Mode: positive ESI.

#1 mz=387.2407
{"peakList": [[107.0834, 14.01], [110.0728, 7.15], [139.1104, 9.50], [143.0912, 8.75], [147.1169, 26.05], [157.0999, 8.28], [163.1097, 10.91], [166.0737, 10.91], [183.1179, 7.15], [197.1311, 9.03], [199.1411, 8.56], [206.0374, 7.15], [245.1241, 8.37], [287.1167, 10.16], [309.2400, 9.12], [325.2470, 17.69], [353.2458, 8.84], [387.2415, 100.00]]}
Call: Fragments with one fitting formula: 147.1169 C11H15+, 143.0912 C5H11N4O+. Formula: undetermined. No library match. RT 497 s.

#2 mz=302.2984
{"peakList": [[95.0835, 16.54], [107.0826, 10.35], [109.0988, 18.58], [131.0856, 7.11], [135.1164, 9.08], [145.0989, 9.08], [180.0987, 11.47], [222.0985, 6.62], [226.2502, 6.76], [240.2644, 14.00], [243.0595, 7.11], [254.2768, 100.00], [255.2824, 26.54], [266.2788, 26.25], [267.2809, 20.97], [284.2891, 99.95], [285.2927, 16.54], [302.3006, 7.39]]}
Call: Losses from the precursor: H2O to 284.2891. Formula: undetermined. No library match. RT 513 s.

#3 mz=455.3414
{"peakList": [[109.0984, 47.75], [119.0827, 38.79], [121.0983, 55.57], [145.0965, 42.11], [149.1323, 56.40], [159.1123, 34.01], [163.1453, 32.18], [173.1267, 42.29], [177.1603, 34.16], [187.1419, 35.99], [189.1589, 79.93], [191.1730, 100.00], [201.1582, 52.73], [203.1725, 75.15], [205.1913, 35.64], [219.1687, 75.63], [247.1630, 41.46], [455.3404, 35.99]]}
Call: Fragments with one fitting formula: 149.1323 C11H17+. Formula: undetermined. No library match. RT 493 s.

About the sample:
Listed for the study as a whole: Homo sapiens, Rattus norvegicus
Instrument: maXis
Preparation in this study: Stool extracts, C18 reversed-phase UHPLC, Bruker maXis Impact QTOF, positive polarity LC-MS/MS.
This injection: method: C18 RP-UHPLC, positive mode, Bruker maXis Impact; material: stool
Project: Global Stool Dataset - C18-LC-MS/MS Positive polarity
